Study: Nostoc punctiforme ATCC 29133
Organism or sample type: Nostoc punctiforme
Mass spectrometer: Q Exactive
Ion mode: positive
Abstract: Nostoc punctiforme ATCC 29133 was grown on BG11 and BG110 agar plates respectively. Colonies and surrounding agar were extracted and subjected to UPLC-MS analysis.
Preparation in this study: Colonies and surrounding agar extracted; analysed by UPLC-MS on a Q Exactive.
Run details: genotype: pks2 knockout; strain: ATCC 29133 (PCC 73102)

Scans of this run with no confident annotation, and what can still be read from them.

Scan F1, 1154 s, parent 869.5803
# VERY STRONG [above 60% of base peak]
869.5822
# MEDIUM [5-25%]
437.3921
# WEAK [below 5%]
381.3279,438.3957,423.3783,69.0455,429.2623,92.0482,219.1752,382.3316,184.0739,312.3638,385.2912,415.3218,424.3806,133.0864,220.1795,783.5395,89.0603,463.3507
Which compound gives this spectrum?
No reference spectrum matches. Formula: undetermined. By mass alone: 133.0864 C6H13O3+, 69.0455 C3H5N2+.

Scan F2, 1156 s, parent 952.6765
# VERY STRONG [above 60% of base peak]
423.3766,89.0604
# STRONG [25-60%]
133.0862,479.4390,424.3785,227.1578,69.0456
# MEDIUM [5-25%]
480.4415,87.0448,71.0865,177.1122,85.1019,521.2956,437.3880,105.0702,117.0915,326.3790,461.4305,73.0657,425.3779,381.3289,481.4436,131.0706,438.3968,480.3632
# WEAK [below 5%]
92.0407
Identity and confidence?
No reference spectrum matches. Formula: undetermined. By mass alone: 133.0862 C6H13O3+, 131.0706 C6H11O3+, 117.0915 C6H13O2+, 105.0702 C8H9+, 89.0604 C4H9O2+, 87.0448 C4H7O2+, 85.1019 C6H13+, 73.0657 C4H9O+, 71.0865 C5H11+, 69.0456 C3H5N2+.

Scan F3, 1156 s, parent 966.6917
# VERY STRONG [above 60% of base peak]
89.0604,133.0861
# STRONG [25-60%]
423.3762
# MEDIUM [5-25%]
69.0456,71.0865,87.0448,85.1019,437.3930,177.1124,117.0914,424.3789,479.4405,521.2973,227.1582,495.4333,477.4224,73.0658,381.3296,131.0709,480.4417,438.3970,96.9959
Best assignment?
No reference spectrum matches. Formula: undetermined. By mass alone: 133.0861 C6H13O3+, 131.0709 C6H11O3+, 117.0914 C6H13O2+, 89.0604 C4H9O2+, 87.0448 C4H7O2+, 85.1019 C6H13+, 71.0865 C5H11+, 69.0456 C3H5N2+.

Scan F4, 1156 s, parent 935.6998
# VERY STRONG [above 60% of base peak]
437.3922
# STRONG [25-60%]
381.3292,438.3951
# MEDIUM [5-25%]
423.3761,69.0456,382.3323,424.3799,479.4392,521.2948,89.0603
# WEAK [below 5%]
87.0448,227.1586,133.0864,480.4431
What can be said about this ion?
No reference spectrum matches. Formula: undetermined. By mass alone: 89.0603 C4H9O2+, 69.0456 C3H5N2+.

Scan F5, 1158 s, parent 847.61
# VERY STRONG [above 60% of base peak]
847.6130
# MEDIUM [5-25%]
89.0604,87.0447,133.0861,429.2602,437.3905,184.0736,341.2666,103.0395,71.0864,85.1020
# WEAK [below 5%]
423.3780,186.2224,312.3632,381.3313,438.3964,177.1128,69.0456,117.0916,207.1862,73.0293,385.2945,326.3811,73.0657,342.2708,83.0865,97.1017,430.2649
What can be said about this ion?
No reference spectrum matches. Formula: undetermined. By mass alone: 133.0861 C6H13O3+, 117.0916 C6H13O2+, 103.0395 C4H7O3+, 97.1017 C7H13+, 89.0604 C4H9O2+, 87.0447 C4H7O2+, 85.1020 C6H13+, 83.0865 C6H11+, 73.0657 C4H9O+, 73.0293 C3H5O2+, 71.0864 C5H11+, 69.0456 C3H5N2+.

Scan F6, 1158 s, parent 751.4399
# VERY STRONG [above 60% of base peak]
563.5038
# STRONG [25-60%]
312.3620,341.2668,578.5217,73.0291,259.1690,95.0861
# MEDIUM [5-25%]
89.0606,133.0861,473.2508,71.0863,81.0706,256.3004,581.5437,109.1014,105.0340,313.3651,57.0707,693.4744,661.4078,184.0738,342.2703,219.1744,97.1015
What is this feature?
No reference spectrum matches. Formula: undetermined. By mass alone: 133.0861 C6H13O3+, 109.1014 C8H13+, 97.1015 C7H13+, 95.0861 C7H11+, 89.0606 C4H9O2+, 81.0706 C6H9+, 73.0291 C3H5O2+, 71.0863 C5H11+, 57.0707 C4H9+.

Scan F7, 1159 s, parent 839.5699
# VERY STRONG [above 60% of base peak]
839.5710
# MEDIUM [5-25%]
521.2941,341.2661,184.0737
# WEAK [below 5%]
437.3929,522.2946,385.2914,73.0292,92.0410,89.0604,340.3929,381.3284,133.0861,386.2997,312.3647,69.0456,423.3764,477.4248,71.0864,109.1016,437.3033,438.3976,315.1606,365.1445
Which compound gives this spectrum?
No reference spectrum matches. Formula: undetermined. By mass alone: 89.0604 C4H9O2+, 73.0292 C3H5O2+, 69.0456 C3H5N2+.

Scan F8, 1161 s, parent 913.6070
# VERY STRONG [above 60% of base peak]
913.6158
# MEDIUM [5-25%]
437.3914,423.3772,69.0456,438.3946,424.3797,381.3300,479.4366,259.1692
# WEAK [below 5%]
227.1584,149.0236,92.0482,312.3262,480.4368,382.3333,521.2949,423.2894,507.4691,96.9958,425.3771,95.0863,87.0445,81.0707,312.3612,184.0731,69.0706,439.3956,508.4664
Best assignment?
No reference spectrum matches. Formula: undetermined. By mass alone: 95.0863 C7H11+, 87.0445 C4H7O2+, 81.0707 C6H9+, 69.0706 C5H9+, 69.0456 C3H5N2+.

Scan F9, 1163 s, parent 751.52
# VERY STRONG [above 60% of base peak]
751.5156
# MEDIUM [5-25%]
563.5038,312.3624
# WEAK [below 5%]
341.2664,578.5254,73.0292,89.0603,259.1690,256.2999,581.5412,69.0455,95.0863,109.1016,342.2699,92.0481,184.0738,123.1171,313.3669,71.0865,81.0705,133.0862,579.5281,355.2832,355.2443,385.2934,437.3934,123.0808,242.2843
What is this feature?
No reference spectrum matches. Formula: undetermined. By mass alone: 133.0862 C6H13O3+, 123.1171 C9H15+, 123.0808 C8H11O+, 109.1016 C8H13+, 95.0863 C7H11+, 89.0603 C4H9O2+, 81.0705 C6H9+, 73.0292 C3H5O2+, 69.0455 C3H5N2+.

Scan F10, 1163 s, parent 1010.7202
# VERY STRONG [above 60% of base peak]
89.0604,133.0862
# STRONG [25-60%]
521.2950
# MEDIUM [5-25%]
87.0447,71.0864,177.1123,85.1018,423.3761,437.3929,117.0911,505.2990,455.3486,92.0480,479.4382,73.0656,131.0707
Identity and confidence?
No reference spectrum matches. Formula: undetermined. By mass alone: 133.0862 C6H13O3+, 131.0707 C6H11O3+, 89.0604 C4H9O2+, 87.0447 C4H7O2+, 85.1018 C6H13+, 73.0656 C4H9O+, 71.0864 C5H11+.

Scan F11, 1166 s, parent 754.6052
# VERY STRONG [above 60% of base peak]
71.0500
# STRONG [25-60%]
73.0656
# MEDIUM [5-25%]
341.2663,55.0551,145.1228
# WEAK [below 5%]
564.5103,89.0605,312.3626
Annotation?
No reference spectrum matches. Formula: undetermined. By mass alone: 145.1228 C8H17O2+, 73.0656 C4H9O+, 71.0500 C4H7O+, 55.0551 C4H7+.

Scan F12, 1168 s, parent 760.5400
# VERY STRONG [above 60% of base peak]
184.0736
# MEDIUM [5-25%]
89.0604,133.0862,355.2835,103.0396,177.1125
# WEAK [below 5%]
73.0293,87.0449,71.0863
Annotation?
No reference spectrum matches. Formula: undetermined. By mass alone: 133.0862 C6H13O3+, 103.0396 C4H7O3+, 89.0604 C4H9O2+.

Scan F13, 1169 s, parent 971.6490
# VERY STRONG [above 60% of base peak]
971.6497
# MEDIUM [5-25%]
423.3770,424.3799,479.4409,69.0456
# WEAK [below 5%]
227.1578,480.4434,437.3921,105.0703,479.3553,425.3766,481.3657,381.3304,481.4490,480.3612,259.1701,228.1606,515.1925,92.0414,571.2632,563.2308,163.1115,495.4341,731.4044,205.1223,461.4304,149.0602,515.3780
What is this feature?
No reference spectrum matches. Formula: undetermined. By mass alone: 105.0703 C8H9+, 69.0456 C3H5N2+.

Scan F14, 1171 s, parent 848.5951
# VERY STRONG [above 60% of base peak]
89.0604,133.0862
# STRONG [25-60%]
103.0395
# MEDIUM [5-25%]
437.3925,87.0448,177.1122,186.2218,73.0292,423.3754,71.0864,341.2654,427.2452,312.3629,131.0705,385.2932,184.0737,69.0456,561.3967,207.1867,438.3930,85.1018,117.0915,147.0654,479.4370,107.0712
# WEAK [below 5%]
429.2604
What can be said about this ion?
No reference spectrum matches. Formula: undetermined. By mass alone: 133.0862 C6H13O3+, 131.0705 C6H11O3+, 117.0915 C6H13O2+, 107.0712 C4H11O3+, 103.0395 C4H7O3+, 89.0604 C4H9O2+, 87.0448 C4H7O2+, 85.1018 C6H13+, 73.0292 C3H5O2+, 71.0864 C5H11+, 69.0456 C3H5N2+.

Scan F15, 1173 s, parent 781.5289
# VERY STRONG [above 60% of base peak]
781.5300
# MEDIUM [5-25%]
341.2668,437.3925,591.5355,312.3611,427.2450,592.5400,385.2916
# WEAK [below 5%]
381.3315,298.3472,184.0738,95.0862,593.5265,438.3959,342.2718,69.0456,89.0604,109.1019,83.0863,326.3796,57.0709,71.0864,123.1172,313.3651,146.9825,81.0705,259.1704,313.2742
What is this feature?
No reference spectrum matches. Formula: undetermined. By mass alone: 123.1172 C9H15+, 109.1019 C8H13+, 95.0862 C7H11+, 89.0604 C4H9O2+, 83.0863 C6H11+, 81.0705 C6H9+, 71.0864 C5H11+, 69.0456 C3H5N2+.

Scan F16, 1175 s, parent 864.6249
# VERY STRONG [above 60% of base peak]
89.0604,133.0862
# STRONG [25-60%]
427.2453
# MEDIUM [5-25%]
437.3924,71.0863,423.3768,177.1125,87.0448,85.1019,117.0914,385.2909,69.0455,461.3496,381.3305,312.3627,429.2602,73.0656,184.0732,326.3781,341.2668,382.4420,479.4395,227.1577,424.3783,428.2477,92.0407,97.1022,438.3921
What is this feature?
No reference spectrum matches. Formula: undetermined. By mass alone: 133.0862 C6H13O3+, 117.0914 C6H13O2+, 89.0604 C4H9O2+, 87.0448 C4H7O2+, 85.1019 C6H13+, 73.0656 C4H9O+, 71.0863 C5H11+, 69.0455 C3H5N2+.

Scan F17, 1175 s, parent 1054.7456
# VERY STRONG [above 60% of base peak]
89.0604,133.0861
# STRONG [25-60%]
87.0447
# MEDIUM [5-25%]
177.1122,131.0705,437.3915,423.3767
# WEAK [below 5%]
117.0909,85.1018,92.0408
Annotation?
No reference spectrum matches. Formula: undetermined. By mass alone: 133.0861 C6H13O3+, 131.0705 C6H11O3+, 89.0604 C4H9O2+, 87.0447 C4H7O2+.

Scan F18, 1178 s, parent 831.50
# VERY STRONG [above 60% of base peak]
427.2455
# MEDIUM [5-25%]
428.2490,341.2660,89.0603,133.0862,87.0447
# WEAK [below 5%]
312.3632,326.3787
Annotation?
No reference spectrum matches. Formula: undetermined. By mass alone: 133.0862 C6H13O3+, 89.0603 C4H9O2+, 87.0447 C4H7O2+.

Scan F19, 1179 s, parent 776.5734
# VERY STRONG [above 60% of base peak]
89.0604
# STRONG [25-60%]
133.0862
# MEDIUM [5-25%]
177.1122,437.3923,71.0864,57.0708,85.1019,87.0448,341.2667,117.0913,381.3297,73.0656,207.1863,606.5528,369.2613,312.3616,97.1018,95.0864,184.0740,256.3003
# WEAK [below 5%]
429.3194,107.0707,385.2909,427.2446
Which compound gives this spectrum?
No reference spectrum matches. Formula: undetermined. By mass alone: 133.0862 C6H13O3+, 117.0913 C6H13O2+, 97.1018 C7H13+, 95.0864 C7H11+, 89.0604 C4H9O2+, 87.0448 C4H7O2+, 85.1019 C6H13+, 73.0656 C4H9O+, 71.0864 C5H11+, 57.0708 C4H9+.
